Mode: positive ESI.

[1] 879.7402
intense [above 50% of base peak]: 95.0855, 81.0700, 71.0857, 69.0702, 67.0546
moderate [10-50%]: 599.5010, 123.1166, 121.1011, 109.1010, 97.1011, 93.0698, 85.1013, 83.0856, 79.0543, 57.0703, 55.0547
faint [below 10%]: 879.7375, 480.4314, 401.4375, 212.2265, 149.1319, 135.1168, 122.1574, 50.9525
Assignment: C55H100NaO6+; most likely C55H100O6 as [M+Na]+. No structure assigned. Likely class: Glycerolipids. Confidence 0.88. RT = 9.8 min.
Annotated peaks: 55.0547 = C4H7+; 57.0703 = C4H9+; 67.0546 = C5H7+; 69.0702 = C5H9+; 71.0857 = C5H11+; 79.0543 = C6H7+; 81.0700 = C6H9+; 83.0856 = C6H11+; 85.1013 = C6H13+; 93.0698 = C7H9+; 95.0855 = C7H11+; 97.1011 = C7H13+; 109.1010 = C8H13+; 121.1011 = C9H13+; 123.1166 = C9H15+; 135.1168 = C10H15+; 149.1319 = C11H17+; 879.7375 = C55H100NaO6+ (precursor)

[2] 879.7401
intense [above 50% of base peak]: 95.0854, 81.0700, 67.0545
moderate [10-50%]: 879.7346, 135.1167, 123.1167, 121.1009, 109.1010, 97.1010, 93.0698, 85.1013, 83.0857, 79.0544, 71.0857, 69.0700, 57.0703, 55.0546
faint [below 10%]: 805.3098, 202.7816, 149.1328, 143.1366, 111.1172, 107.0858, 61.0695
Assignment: C55H100NaO6+; most likely C55H100O6 as [M+Na]+. No structure assigned. Likely class: Glycerolipids. Confidence 0.88. RT = 9.3 min.
Annotated peaks: 55.0546 = C4H7+; 57.0703 = C4H9+; 67.0545 = C5H7+; 69.0700 = C5H9+; 71.0857 = C5H11+; 79.0544 = C6H7+; 81.0700 = C6H9+; 83.0857 = C6H11+; 85.1013 = C6H13+; 93.0698 = C7H9+; 95.0854 = C7H11+; 97.1010 = C7H13+; 107.0858 = C8H11+; 109.1010 = C8H13+; 111.1172 = C8H15+; 121.1009 = C9H13+; 123.1167 = C9H15+; 135.1167 = C10H15+; 149.1328 = C11H17+; 879.7346 = C55H100NaO6+ (precursor)

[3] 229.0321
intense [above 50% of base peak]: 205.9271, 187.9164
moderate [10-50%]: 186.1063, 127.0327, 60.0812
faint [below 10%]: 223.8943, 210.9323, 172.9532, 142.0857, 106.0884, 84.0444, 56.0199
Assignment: Unassigned. RT = 0.4 min

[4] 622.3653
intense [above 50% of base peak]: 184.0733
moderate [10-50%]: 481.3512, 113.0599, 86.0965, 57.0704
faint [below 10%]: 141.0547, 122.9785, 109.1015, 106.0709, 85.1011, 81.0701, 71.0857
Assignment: Fragments with one fitting formula: 141.0547 C7H9O3+, 113.0599 C6H9O2+, 86.0965 C5H12N+, 71.0857 C5H11+, 57.0704 C4H9+. RT = 7.5 min

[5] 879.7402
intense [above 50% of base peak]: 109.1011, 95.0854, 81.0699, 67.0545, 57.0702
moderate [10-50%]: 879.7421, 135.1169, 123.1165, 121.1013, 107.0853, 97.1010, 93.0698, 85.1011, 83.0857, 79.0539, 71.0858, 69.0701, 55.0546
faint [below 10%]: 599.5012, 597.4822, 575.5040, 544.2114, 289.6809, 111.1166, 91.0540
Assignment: C55H100NaO6+; most likely C55H100O6 as [M+Na]+. No structure assigned. Confidence 0.90. RT = 10.8 min.
Annotated peaks: 55.0546 = C4H7+; 57.0702 = C4H9+; 67.0545 = C5H7+; 69.0701 = C5H9+; 71.0858 = C5H11+; 79.0539 = C6H7+; 81.0699 = C6H9+; 83.0857 = C6H11+; 85.1011 = C6H13+; 93.0698 = C7H9+; 95.0854 = C7H11+; 97.1010 = C7H13+; 107.0853 = C8H11+; 109.1011 = C8H13+; 111.1166 = C8H15+; 121.1013 = C9H13+; 123.1165 = C9H15+; 135.1169 = C10H15+; 575.5040 = C37H67O4+; 879.7421 = C55H100NaO6+ (precursor)

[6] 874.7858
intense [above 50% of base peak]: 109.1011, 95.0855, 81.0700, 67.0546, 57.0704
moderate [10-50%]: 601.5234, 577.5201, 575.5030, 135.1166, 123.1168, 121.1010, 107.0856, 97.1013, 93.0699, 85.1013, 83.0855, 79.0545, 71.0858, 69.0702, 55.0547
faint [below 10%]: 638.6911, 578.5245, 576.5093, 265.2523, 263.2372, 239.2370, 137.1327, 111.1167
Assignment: Tentative composition C55H104NO6+. RT = 11.7 min.
Annotated peaks: 55.0547 = C4H7+; 57.0704 = C4H9+; 67.0546 = C5H7+; 69.0702 = C5H9+; 71.0858 = C5H11+; 79.0545 = C6H7+; 81.0700 = C6H9+; 83.0855 = C6H11+; 85.1013 = C6H13+; 93.0699 = C7H9+; 95.0855 = C7H11+; 97.1013 = C7H13+; 107.0856 = C8H11+; 109.1011 = C8H13+; 111.1167 = C8H15+; 121.1010 = C9H13+; 123.1168 = C9H15+; 135.1166 = C10H15+; 137.1327 = C10H17+; 239.2370 = C16H31O+; 263.2372 = C18H31O+; 265.2523 = C18H33O+; 575.5030 = C37H67O4+; 577.5201 = C37H69O4+

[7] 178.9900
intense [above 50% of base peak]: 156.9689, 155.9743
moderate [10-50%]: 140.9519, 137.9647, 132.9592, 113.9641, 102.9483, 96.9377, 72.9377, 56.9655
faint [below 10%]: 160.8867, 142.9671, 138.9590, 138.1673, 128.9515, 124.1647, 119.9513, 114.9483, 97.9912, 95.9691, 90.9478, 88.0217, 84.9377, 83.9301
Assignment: Reads as inorganic or metal-containing ion. Confidence 0.80. RT = 12.2 min

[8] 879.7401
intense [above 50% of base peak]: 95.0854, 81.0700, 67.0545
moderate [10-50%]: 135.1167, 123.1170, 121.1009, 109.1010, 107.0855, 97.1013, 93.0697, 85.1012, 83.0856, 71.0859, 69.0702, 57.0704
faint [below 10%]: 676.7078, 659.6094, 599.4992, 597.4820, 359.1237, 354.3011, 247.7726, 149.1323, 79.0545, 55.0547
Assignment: C55H100NaO6+; most likely C55H100O6 as [M+Na]+. No structure assigned. Likely class: Glycerolipids. Confidence 0.90. RT = 11.3 min.
Annotated peaks: 55.0547 = C4H7+; 57.0704 = C4H9+; 67.0545 = C5H7+; 69.0702 = C5H9+; 71.0859 = C5H11+; 79.0545 = C6H7+; 81.0700 = C6H9+; 83.0856 = C6H11+; 85.1012 = C6H13+; 93.0697 = C7H9+; 95.0854 = C7H11+; 97.1013 = C7H13+; 107.0855 = C8H11+; 109.1010 = C8H13+; 121.1009 = C9H13+; 123.1170 = C9H15+; 135.1167 = C10H15+; 149.1323 = C11H17+; 599.4992 = C37H68NaO4+; 659.6094 = C45H80NaO+

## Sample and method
Organism or sample type: Mus musculus
Mass spectrometer: Q Exactive
Sex: female
Method: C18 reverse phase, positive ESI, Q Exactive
Material: adrenal gland
Extract: methanol-water (1:1)
Dataset: ABX 3D Mouse Plates 17-21
Accession: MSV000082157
